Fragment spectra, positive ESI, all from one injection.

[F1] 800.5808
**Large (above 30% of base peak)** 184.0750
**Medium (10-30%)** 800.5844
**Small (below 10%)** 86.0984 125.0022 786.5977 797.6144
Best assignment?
Likely formula C44H82NO9P ([M+H]+, ion C44H83NO9P+). This scan alone may not settle the call. Retention time: 647 s.
Peak formulas, by exact mass: 800.5844 precursor | 184.0750 C5H15NO4P+

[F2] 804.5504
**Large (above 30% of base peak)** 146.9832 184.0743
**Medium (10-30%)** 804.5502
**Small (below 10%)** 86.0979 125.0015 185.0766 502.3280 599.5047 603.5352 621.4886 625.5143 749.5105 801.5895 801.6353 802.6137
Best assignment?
Lipid PC 38:7 (C46H78NO8P, [M+H]+); chains and positions are not fixed. This scan alone may not settle the call. Retention time: 672 s.
Peak formulas, by exact mass: 621.4886 C34H70O7P+ | 184.0743 C5H15NO4P+ | 125.0015 C2H6O4P+ | 86.0979 C5H12N+

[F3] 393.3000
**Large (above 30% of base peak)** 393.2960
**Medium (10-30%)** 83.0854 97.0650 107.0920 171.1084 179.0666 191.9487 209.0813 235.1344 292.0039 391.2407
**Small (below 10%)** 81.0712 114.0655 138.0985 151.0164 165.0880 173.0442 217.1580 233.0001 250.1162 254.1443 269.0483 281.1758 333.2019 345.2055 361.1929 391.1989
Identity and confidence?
Unassigned. Retention time: 684 s.

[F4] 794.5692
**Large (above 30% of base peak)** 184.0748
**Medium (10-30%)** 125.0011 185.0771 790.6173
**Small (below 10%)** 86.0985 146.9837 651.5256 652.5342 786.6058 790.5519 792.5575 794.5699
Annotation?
Likely formula C45H80NO8P ([M+H]+, ion C45H81NO8P+). Retention time: 684 s.
Peak formulas, by exact mass: 794.5699 precursor | 184.0748 C5H15NO4P+ | 125.0011 C2H6O4P+

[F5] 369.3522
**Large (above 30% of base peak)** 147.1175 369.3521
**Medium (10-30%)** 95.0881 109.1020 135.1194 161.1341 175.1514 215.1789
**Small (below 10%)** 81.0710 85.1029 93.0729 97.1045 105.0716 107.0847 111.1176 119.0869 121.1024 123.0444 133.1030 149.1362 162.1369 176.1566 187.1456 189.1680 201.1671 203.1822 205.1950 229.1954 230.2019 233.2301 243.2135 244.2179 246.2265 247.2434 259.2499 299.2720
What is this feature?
No confident match or formula. Retention time: 685 s.

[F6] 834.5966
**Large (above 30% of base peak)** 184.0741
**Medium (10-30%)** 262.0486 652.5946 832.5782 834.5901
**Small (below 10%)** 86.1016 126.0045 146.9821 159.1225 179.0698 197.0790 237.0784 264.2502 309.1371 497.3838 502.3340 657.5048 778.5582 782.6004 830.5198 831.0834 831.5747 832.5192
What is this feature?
Likely the lipid PC 40:6 (C48H84NO8P, [M+H]+). This scan alone may not settle the call. Retention time: 688 s.
Peak formulas, by exact mass: 652.5946 C40H78NO5+ | 262.0486 C9H13NO6P+ | 184.0741 C5H15NO4P+

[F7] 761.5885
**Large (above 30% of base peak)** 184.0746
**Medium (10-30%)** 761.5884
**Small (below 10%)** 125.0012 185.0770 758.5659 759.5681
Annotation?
Likely the lipid PC 34:1 (C42H82NO8P, [M+H]+). What was isolated is the M+1 isotope of that ion. Retention time: 692 s.

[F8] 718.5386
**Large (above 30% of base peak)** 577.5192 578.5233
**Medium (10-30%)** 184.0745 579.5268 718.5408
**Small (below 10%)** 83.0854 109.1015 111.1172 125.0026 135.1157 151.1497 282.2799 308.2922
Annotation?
Ion formula C39H77NO8P+; adduct and structure open. Retention time: 777 s.

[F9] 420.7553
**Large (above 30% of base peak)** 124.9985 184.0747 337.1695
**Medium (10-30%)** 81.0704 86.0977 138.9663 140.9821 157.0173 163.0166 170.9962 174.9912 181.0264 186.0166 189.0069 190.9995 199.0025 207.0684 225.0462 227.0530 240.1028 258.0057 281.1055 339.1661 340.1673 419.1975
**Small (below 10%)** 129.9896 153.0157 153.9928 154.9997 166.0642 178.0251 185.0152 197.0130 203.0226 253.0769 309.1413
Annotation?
No annotation. Retention time: 783 s.

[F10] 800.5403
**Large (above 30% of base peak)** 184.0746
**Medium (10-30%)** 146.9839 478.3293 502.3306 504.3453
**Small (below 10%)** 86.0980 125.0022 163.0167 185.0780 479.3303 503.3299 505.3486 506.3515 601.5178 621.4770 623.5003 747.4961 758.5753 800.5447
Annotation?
Best ion formula, uncertain: C43H79NO10P+. Retention time: 784 s.
Peak formulas, by exact mass: 800.5447 precursor | 505.3486 C30H50O4P+ | 184.0746 C5H15NO4P+ | 163.0167 C5H8O4P+ | 86.0980 C5H12N+

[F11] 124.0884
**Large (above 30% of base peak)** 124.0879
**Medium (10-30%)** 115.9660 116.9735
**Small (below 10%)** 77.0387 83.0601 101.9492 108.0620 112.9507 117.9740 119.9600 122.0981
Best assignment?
No annotation. Retention time: 786 s.

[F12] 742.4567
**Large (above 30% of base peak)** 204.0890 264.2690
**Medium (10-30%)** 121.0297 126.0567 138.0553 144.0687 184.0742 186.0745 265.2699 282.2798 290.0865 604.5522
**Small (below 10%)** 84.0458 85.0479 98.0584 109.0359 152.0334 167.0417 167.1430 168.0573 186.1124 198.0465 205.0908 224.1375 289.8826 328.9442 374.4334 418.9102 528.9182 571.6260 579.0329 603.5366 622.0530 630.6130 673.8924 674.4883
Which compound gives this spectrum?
Not annotated. Retention time: 796 s.

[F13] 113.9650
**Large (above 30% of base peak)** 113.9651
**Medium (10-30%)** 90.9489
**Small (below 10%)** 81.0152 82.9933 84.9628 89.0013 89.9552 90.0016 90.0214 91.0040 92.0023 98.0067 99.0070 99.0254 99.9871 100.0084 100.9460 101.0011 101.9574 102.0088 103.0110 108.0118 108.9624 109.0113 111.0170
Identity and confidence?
Likely inorganic or metal-containing ion. This scan alone may not settle the call. Retention time: 804 s.

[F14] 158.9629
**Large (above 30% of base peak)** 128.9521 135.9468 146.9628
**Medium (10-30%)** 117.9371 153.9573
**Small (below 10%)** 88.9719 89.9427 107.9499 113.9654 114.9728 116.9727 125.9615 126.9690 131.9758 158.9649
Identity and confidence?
Likely inorganic or metal-containing ion. Retention time: 816 s.

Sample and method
Instrument: maXis 4G
Run type: blank
Data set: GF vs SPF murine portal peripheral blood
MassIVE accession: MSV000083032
